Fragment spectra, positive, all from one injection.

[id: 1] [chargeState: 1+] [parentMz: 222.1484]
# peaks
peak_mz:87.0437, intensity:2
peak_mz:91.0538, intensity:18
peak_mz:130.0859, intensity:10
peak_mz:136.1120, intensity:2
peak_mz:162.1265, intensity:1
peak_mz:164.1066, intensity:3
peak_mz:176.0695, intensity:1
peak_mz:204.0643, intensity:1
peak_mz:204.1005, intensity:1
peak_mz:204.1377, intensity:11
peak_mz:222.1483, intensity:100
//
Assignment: Neutral losses: H2O to 204.1377. Ion formula C13H20NO2+; adduct and structure open. This scan alone may not settle the call. Retention time: 2.0 min.

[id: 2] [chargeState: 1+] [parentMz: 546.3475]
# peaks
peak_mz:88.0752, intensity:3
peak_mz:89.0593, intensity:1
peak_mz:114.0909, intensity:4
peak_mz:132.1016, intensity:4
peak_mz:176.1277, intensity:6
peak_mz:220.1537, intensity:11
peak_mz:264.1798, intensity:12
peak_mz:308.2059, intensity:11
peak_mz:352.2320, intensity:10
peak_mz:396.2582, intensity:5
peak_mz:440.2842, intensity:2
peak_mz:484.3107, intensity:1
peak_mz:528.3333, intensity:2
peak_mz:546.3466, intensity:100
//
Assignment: Ion C24H52NO12+, likely [M+H]+ of C24H51NO12; structure open. Retention time: 0.6 min.
Chance of each structure for C24H51NO12 [M+H]+: OCCOCCOCCOCCOCCOCCNCCOCCOCCOCCOCCOCCO, p=0.10; OCCOCCOCCOCCNCCOCCOCCOCCOCCOCCOCCOCCO, p=0.08; OCCOCCOCCOCCOCCNCCOCCOCCOCCOCCOCCOCCO, p=0.05; none of these, p=0.77

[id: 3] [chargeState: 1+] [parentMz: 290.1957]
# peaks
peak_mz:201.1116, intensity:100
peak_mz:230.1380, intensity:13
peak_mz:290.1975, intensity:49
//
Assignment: Ion formula probably C14H28NO5+. This ion alone may not settle the call. Retention time: 2.8 min.

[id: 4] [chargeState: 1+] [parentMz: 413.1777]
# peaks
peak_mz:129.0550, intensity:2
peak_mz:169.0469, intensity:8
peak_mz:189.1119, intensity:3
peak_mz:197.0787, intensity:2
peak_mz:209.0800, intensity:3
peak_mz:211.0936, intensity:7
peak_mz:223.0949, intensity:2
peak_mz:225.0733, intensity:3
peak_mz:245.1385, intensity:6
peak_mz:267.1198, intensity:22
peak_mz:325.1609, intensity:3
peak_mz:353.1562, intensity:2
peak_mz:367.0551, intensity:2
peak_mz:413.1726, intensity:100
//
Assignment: Neutral losses: C6H10O4 to 267.1198. Retention time: 5.5 min.

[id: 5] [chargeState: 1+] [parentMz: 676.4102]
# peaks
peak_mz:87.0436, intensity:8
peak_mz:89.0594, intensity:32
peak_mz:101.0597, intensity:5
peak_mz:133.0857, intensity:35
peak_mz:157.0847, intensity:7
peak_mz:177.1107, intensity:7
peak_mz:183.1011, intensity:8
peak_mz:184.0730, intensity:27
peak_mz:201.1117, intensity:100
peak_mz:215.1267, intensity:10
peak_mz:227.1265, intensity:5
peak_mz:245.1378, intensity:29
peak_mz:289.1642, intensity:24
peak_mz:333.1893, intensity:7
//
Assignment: Ion C30H62NO15+, likely [M+NH4]+ of C30H58O15; structure open. Retention time: 5.7 min.
Chance of each structure for C30H58O15 [M+NH4]+: O=C(O)CCCCCCC(=O)OCCOCCOCCOCCOCCOCCOCCOCCOCCOCCOCCO (in silico), p=0.07; O=C(CCCCCCC(=O)OCCOCCOCCOCCOCCOCCO)OCCOCCOCCOCCOCCO (in silico), p=0.04; none of these, p=0.89

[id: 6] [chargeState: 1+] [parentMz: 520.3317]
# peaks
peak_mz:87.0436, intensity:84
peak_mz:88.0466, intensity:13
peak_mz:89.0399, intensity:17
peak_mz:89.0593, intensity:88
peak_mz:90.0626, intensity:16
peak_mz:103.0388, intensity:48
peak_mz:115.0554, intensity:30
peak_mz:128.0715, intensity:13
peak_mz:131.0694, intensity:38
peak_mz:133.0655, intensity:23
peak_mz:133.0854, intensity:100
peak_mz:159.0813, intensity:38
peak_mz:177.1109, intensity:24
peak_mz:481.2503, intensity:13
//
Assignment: [M+NH4]+ of C22H46O12, probably undecaethylene glycol, OCCOCCOCCOCCOCCOCCOCCOCCOCCOCCOCCO. Class: Organooxygen compounds. Retention time: 3.7 min.
Chance of each structure for C22H46O12 [M+NH4]+: undecaethylene glycol, OCCOCCOCCOCCOCCOCCOCCOCCOCCOCCOCCO, p=0.83; CCOC(O)COCCOCCOCCOCCOCCOCCOCCOCCOCCO, p=0.06; none of these, p=0.11

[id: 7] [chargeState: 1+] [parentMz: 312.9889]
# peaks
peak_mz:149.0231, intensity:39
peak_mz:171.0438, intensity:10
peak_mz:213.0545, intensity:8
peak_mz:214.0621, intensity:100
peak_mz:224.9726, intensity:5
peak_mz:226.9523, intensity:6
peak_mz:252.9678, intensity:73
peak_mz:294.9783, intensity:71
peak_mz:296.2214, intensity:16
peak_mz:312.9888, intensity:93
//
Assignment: Neutral losses: H2O to 294.9783, C2H4O2 to 252.9678. Retention time: 6.3 min.

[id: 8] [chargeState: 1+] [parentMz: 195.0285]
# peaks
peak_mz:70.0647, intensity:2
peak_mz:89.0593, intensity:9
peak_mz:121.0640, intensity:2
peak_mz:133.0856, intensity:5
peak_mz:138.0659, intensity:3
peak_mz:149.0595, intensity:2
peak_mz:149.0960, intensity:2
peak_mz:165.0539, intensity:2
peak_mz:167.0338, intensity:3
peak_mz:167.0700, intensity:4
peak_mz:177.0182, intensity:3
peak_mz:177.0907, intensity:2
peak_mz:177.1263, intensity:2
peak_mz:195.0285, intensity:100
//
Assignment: Probably not a sample metabolite as such: calcium adduct ion, CaC3H11N2O5+. Retention time: 2.0 min.

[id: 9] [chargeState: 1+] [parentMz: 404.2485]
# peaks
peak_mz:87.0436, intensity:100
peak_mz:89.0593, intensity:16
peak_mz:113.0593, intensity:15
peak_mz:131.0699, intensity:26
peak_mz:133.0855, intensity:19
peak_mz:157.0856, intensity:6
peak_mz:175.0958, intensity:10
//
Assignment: Ion formula probably C16H38NO10+. This ion alone may not settle the call. Retention time: 3.1 min.

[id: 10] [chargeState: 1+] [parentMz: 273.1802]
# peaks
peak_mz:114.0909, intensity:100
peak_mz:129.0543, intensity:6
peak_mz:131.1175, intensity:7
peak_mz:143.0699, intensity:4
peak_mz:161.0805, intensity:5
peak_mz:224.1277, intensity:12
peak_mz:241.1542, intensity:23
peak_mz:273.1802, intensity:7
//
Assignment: Neutral losses: CH4O to 241.1542. Ion C13H25N2O4+, likely [M+H]+ of C13H24N2O4; structure open. Class: Fatty Acyls. Retention time: 3.4 min.
Chance of each structure for C13H24N2O4 [M+H]+: NC(=O)CCCCCNC(=O)CCCCCC(=O)O (in silico), p=0.07; COC(=O)CCCCC(=O)NCCCCCC(N)=O (in silico), p=0.05; none of these, p=0.88

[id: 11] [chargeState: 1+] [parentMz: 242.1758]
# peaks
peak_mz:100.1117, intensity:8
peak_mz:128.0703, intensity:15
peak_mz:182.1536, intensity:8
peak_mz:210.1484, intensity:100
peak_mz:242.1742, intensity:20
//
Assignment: Neutral losses: CH4O to 210.1484. By mass alone: 128.0703 C6H10NO2+, 100.1117 C6H14N+. Retention time: 6.1 min.

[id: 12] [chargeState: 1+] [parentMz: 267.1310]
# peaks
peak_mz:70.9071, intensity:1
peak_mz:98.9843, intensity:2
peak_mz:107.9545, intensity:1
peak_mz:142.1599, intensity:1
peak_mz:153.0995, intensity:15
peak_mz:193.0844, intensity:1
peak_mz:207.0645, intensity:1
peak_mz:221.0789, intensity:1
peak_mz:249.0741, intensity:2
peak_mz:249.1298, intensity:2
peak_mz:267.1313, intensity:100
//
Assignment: Ion formula probably C11H20N2NaO4+. Retention time: 2.0 min.

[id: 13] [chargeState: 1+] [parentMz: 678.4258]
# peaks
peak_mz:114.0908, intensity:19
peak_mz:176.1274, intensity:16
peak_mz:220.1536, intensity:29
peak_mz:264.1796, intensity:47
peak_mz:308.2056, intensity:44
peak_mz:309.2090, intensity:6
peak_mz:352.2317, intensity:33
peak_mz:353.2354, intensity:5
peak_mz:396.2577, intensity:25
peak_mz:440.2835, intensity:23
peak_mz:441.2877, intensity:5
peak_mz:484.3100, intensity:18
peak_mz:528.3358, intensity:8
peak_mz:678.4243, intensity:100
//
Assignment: By mass alone: 114.0908 C6H12NO+. Retention time: 3.6 min.

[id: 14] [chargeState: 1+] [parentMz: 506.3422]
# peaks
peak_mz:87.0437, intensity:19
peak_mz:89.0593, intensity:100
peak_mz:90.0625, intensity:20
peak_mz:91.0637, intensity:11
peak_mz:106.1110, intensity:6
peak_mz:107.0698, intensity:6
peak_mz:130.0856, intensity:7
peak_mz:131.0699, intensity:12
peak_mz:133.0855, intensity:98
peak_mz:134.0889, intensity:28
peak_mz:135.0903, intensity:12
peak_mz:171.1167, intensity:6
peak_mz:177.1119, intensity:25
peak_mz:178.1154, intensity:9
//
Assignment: By mass alone: 133.0855 C6H13O3+, 131.0699 C6H11O3+, 130.0856 C6H12NO2+, 89.0593 C4H9O2+, 87.0437 C4H7O2+. Retention time: 3.7 min.

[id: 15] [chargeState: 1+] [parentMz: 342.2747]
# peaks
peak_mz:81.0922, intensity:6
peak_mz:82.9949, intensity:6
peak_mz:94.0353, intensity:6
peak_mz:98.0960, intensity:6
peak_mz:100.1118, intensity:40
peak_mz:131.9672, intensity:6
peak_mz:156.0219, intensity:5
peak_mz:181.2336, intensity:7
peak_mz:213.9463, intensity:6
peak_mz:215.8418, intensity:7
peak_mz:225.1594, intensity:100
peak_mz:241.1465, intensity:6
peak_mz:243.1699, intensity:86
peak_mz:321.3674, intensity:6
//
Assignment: By mass alone: 100.1118 C6H14N+, 98.0960 C6H12N+. Tentative formulas, best first: C18H36N3O3+ 0.47. Retention time: 1.1 min.

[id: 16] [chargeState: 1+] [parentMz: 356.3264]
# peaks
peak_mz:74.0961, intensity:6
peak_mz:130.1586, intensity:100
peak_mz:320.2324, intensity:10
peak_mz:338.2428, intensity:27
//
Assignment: By mass alone: 130.1586 C8H20N+, 74.0961 C4H12N+. Tentative formulas, best first: C20H42N3O2+ 0.47. Retention time: 2.6 min.

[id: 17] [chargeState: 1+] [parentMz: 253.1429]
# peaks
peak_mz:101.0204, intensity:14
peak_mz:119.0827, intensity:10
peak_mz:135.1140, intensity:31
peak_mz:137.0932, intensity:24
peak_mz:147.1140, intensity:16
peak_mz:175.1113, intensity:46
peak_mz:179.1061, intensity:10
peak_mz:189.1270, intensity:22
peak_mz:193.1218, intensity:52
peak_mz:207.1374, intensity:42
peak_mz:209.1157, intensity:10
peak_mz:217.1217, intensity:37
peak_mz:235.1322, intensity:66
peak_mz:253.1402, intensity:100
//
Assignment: Neutral losses: H2O to 235.1322, 2 H2O to 217.1217, CH2O2 to 207.1374, C2H4O2 to 193.1218. Ion C14H21O4+, likely [M+H]+ of C14H20O4; structure open. Retention time: 5.4 min.

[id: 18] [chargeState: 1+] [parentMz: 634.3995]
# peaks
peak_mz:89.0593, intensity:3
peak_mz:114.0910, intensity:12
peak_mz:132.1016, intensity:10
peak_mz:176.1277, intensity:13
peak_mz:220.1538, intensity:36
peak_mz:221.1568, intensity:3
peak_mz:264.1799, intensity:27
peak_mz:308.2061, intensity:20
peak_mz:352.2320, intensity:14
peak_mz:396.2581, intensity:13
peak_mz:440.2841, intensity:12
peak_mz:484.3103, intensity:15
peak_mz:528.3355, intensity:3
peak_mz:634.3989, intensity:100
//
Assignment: Ion formula probably C28H60NO14+. Retention time: 3.5 min.
Chance of each structure for C28H59NO14 [M+H]+: NCCOCCOCCOCCOCCOCCOCCOCCOCCOCCOCCOCCOCCOCCO, p=0.06; OCCOCCOCCOCCOCCOCCOCCNCCOCCOCCOCCOCCOCCOCCO, p=0.06; OCCOCCOCCOCCOCCOCCNCCOCCOCCOCCOCCOCCOCCOCCO, p=0.05; none of these, p=0.83

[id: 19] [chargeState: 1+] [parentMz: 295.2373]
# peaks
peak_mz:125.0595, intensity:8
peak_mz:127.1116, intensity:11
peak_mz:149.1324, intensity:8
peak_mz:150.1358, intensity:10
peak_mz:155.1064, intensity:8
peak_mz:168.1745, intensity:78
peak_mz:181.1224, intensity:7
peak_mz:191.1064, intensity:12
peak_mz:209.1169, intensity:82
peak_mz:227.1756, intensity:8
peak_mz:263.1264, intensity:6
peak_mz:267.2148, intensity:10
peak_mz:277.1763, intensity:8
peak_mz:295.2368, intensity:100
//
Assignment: Neutral losses: C5H8 to 227.1756. Ion formula C17H31N2O2+; adduct and structure open. This scan alone may not settle the call. Retention time: 6.0 min.

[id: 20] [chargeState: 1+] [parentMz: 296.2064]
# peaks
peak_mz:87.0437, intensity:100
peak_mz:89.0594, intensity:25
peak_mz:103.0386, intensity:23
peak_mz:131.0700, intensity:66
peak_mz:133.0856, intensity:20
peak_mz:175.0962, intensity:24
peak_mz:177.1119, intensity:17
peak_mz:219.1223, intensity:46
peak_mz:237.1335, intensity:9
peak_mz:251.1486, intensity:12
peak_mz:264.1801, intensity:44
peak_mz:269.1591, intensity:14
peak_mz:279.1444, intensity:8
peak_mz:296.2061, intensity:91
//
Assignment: Neutral losses: CH4O to 264.1801, C2H7N to 251.1486. Ion formula probably C13H30NO6+. Retention time: 3.2 min.

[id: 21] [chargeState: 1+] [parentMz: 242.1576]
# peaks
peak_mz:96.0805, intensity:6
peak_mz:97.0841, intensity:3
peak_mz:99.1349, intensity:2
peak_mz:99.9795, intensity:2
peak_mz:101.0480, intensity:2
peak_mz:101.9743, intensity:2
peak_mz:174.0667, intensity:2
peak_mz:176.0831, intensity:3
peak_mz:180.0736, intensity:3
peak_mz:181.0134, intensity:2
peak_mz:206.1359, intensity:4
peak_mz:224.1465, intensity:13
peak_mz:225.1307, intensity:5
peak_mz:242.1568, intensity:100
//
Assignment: Neutral losses: NH3 to 225.1307, H2O to 224.1465, 2 H2O to 206.1359. By mass alone: 96.0805 C6H10N+. Retention time: 1.3 min.

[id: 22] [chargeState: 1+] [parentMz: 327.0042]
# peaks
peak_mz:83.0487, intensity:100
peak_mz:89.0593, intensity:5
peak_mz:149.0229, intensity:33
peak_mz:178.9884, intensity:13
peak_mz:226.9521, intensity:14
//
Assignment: By mass alone: 83.0487 C5H7O+. Tentative formulas, best first: C12H9Cl2N4O3+ 0.09. Retention time: 6.4 min.

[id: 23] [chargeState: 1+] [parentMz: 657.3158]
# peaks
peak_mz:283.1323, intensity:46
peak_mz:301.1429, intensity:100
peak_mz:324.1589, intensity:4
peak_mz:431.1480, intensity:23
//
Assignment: Tentative formulas, best first: C38H45N2O8+ 0.31. Retention time: 2.6 min.

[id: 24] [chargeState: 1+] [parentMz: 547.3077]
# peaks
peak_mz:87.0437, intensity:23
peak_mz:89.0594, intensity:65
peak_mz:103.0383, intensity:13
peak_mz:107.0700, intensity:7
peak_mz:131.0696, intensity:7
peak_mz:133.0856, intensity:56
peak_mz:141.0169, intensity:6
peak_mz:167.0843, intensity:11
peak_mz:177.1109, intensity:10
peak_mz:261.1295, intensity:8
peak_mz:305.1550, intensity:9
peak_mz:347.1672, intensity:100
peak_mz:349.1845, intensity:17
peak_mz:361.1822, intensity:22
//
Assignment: By mass alone: 133.0856 C6H13O3+, 131.0696 C6H11O3+, 103.0383 C4H7O3+, 89.0594 C4H9O2+, 87.0437 C4H7O2+. Retention time: 5.3 min.

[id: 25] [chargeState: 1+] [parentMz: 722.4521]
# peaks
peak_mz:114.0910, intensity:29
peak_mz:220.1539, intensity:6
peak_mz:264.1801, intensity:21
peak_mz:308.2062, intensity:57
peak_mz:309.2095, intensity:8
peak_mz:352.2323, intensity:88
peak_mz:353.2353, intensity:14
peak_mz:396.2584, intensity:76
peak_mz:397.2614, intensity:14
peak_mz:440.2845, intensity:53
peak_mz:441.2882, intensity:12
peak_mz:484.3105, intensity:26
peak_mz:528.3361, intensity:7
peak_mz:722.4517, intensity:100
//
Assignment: By mass alone: 114.0910 C6H12NO+. Retention time: 3.7 min.

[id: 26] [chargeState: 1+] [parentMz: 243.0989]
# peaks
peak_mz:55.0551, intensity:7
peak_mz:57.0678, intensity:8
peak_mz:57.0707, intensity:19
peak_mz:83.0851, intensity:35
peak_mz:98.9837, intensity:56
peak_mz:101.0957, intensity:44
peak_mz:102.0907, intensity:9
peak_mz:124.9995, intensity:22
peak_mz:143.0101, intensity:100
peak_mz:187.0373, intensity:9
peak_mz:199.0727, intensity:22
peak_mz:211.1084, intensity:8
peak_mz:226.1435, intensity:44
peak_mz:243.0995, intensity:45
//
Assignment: Tentatively 2-butoxyethyl 2-hydroxyethyl hydrogen phosphate, CCCCOCCOP(=O)(O)OCCO (C8H19O6P, [M+H]+). Class: Organic phosphoric acids and derivatives. Retention time: 2.7 min.
Chance of each structure for C8H19O6P [M+H]+: 2-butoxyethyl 2-hydroxyethyl hydrogen phosphate, CCCCOCCOP(=O)(O)OCCO, p=0.59; none of these, p=0.41

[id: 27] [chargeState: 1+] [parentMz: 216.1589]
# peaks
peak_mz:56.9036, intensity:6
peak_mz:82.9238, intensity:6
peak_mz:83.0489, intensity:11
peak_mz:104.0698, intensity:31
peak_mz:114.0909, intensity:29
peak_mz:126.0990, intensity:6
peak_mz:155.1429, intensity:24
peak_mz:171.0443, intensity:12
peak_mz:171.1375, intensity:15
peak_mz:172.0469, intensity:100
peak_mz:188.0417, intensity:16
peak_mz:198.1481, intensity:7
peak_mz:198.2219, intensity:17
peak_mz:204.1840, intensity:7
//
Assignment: Neutral losses: CH3NO to 171.1375. Ion C11H22NO3+, likely [M+H]+ of C11H21NO3; structure open. Retention time: 5.0 min.

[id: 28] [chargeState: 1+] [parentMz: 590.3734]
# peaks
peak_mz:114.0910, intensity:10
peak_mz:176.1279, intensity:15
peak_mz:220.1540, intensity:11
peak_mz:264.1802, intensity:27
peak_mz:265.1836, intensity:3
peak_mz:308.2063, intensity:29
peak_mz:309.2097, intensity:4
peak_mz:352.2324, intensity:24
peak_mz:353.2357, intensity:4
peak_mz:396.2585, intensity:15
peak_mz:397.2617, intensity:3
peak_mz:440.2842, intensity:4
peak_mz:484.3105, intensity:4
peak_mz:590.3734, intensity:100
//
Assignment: Ion formula probably C26H56NO13+. Retention time: 3.3 min.
Chance of each structure for C26H55NO13 [M+H]+: OCCOCCOCCOCCOCCOCCNCCOCCOCCOCCOCCOCCOCCO, p=0.06; NCCOCCOCCOCCOCCOCCOCCOCCOCCOCCOCCOCCOCCO, p=0.05; none of these, p=0.89

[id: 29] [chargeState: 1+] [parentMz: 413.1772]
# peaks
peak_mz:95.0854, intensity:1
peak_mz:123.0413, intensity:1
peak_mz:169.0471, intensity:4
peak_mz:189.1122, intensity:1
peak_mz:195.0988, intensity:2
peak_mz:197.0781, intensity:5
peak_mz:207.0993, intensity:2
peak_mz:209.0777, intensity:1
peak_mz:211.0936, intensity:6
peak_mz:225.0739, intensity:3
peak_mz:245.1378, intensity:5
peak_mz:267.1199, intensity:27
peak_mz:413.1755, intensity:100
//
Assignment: Neutral losses: C6H10O4 to 267.1199. Ion formula probably C18H30NaO9+. Retention time: 6.1 min.

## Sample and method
Source given for the study: environmental samples
MS platform: LTQ Orbitrap Elite
Study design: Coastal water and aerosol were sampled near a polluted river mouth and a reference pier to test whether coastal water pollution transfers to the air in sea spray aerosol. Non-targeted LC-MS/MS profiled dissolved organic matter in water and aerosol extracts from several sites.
Material: aerosol
Latitude and longitude as deposited: 32.87 N, 117.25 W
Setting: coastal air
Method: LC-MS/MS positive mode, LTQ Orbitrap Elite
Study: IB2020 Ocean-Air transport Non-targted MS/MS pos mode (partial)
